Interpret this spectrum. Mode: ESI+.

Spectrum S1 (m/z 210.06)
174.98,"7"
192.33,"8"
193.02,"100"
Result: Best ion formula, uncertain: C6H12NO7+. This spectrum alone may not be enough to confirm it. It comes off at 8.0 min. Energy setting: 35.

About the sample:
Organism listed for the study: Spinacia oleracea
Acquired on: LTQ-FT (Thermo Fisher Scientific)
Sample metadata: tissue: leaf; organism: Spinacia oleracea; cultivar: Nihon
Project: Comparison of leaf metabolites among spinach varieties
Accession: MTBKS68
